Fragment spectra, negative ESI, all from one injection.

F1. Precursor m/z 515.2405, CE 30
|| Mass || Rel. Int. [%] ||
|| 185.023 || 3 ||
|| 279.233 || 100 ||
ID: Tentatively CCCCCC=CCC=CCCCCCCCC(=O)OCC(O)COP(=O)(O)OC or a related isomer (C22H41O7P, [M-H+HCOONa]-). Class: Glycerophospholipids. Another ion of the same compound would help confirm this. (p = 0.51). Retention 7.4 min.
Assigned peaks: m/z 279.233 C18H31O2-

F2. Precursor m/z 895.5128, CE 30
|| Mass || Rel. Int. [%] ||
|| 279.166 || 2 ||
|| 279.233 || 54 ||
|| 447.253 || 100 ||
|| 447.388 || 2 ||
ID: Ion formula probably C44H81O14P2-. (p = 0.60). Retention 7.4 min.
Assigned peaks: m/z 279.233 C18H31O2-

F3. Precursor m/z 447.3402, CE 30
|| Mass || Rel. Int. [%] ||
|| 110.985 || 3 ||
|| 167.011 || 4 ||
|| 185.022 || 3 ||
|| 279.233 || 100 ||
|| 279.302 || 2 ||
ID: Ranked ion formulas (unconfirmed): C28H48O2P- (58% of fragment height). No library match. The spectrum may be mixed. Retention 7.4 min.

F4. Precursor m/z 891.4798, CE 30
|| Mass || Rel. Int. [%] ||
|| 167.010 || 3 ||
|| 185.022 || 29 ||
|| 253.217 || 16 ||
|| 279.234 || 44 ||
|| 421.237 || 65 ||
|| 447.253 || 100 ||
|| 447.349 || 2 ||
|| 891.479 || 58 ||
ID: C44H77O14P2-; most likely C22H39O7P as [2M-H]-. No structure assigned. Another ion of the same compound would help confirm this. (p = 0.78). Retention 7.5 min.
Assigned peaks: m/z 185.022 C4H10O6P-; m/z 253.217 C16H29O2-; m/z 279.234 C18H31O2-; m/z 891.479 precursor

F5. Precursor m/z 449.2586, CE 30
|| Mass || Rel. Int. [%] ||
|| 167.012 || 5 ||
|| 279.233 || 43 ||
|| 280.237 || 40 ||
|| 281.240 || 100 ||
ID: C22H40O7P-; most likely C22H41O7P as [M-H]-. No structure assigned. The selected precursor is its M+2 isotope peak. (p = 0.80). Retention 7.5 min.

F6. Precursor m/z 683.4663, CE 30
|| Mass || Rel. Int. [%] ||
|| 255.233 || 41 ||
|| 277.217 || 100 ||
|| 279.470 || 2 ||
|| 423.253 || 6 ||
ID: C38H68O8P-; most likely C38H69O8P as [M-H]-. No structure assigned. Class: Glycerophospholipids. (p = 0.99). Retention 7.5 min.
Assigned peaks: m/z 255.233 C16H31O2-; m/z 277.217 C18H29O2-; m/z 423.253 C20H40O7P-
Structure candidates for C38H69O8P [M-H]-, most likely first: 0.10 CCCCCC=CCC=CCC=CCCCCC(=O)OC(COC(=O)CCCCCCCCCCCCCCC)COP(=O)(O)OC (in silico); 0.07 CCC=CCC=CCC=CCCCCCCCC(=O)OCC(COP(=O)(O)OC)OC(=O)CCCCCCCCCCCCCCC (in silico); 0.83 something else

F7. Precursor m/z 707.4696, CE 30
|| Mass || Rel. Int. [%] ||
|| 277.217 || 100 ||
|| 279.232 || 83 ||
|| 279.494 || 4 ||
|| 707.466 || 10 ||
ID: C40H68O8P-; most likely C40H69O8P as [M-H]-. No structure assigned. Class: Glycerophospholipids. (p = 0.99). Retention 7.5 min.
Assigned peaks: m/z 277.217 C18H29O2-; m/z 279.232 C18H31O2-; m/z 707.466 precursor
Structure candidates for C40H69O8P [M-H]-, most likely first: 0.16 CCCCCC=CCC=CCC=CCCCCC(=O)OCC(COP(=O)(O)OC)OC(=O)CCCCCCCC=CCC=CCCCCC (in silico); 0.84 something else

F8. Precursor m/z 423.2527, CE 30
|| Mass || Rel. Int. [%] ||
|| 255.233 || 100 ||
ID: Tentatively CCCCCCCCCCCCCCCC(=O)OCC(O)COP(=O)(O)OC or a related isomer (C20H41O7P, [M-H]-). Class: Glycerophospholipids. (p = 0.55). Retention 7.6 min.
Assigned peaks: m/z 255.233 C16H31O2-
Structure candidates for C20H41O7P [M-H]-, most likely first: 0.55 CCCCCCCCCCCCCCCC(=O)OCC(O)COP(=O)(O)OC; 0.04 CCCCCCCCCCCCCCCC(=O)OC(CO)COP(=O)(O)OC (in silico); 0.04 (2-methoxy-3-phosphonooxypropyl) hexadecanoate, CCCCCCCCCCCCCCCC(=O)OCC(COP(=O)(O)O)OC; 0.37 something else

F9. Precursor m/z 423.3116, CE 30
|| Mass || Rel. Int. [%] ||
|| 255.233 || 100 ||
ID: Ion formula probably C25H43O5-. (p = 0.77) The spectrum may be mixed. Retention 7.6 min.
Assigned peaks: m/z 255.233 C16H31O2-

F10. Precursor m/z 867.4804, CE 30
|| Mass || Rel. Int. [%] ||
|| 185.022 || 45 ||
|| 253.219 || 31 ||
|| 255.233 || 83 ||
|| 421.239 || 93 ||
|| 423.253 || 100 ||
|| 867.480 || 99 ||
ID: A weak lead: PI 34:3, C43H77O13P, [M+Cl]-. Another ion of the same compound would help confirm this. (p = 0.59). Retention 7.6 min.
Assigned peaks: m/z 255.233 C16H31O2-; m/z 421.239 C27H33O4-; m/z 867.480 precursor

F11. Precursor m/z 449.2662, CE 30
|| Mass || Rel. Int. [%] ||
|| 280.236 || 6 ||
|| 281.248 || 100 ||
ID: C22H42O7P-; most likely C22H43O7P as [M-H]-. No structure assigned. This scan alone may not settle the call. (p = 0.93). Retention 7.8 min.
Assigned peaks: m/z 281.248 C18H33O2-
Structure candidates for C22H43O7P [M-H]-, most likely first: 0.43 CCCCCCCCC=CCCCCCCCC(=O)OCC(O)COP(=O)(O)OC; 0.15 CCCCCCCCC=CCCCCCCCC(=O)OC(CO)COP(=O)(O)OC; 0.04 (2-methoxy-3-phosphonooxypropyl) (Z)-octadec-9-enoate, CCCCCCCCC=CCCCCCCCC(=O)OCC(COP(=O)(O)O)OC; 0.38 something else

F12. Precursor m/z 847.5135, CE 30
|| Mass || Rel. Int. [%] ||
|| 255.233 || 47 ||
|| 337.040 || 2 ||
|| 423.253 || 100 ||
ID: Ion formula probably C40H81O14P2-. Another ion of the same compound would help confirm this. (p = 0.76). Retention 7.8 min.
Assigned peaks: m/z 255.233 C16H31O2-

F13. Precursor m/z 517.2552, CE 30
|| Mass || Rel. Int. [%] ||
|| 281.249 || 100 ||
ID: C23H43NaO9P-; most likely C22H43O7P as [M-H+HCOONa]-. No structure assigned. Another ion of the same compound would help confirm this. (p = 0.93). Retention 7.8 min.
Assigned peaks: m/z 281.249 C18H33O2-

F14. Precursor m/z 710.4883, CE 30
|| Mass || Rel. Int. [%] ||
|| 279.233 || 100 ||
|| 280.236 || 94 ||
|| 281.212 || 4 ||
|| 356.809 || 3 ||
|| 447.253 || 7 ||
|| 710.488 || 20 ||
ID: Tentatively CCCCCC=CCC=CCCCCCCCC(=O)OCC(COP(=O)(O)OC)OC(=O)CCCCCCCC=CCC=CCCCCC or a related isomer (C40H71O8P, [M-H]-). The selected precursor is its M+1 isotope peak. (p = 0.67). Retention 7.9 min.

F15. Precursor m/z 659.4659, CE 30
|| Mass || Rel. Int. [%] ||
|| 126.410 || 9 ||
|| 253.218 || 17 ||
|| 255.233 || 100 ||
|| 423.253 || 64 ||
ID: Tentatively CCCCCCC=CCCCCCCCC(=O)OC(COC(=O)CCCCCCCCCCCCCCC)COP(=O)(O)OC or a related isomer (C36H69O8P, [M-H]-). (p = 0.54). Retention 7.9 min.
Assigned peaks: m/z 255.233 C16H31O2-; m/z 423.253 C20H40O7P-
Structure candidates for C36H69O8P [M-H]-, most likely first: 0.54 CCCCCCC=CCCCCCCCC(=O)OC(COC(=O)CCCCCCCCCCCCCCC)COP(=O)(O)OC; 0.46 something else

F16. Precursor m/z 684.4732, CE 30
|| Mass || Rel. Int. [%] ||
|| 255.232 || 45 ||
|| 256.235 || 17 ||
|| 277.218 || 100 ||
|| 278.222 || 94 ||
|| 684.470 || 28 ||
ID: Likely the lipid PA 35:3 (C38H69O8P, [M-H]-). The selected precursor is its M+1 isotope peak. (p = 0.75). Retention 8.0 min.

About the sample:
Sample origin: Ipomoea batatas
Acquired on: Shimadzu LCMS-9030
Preparation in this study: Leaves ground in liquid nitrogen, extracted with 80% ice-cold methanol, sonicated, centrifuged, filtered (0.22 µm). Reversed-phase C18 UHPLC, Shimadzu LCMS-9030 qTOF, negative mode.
Strain: Atacama
Method: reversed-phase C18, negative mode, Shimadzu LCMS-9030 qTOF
Extract: 80% methanol
Material: leaves
Data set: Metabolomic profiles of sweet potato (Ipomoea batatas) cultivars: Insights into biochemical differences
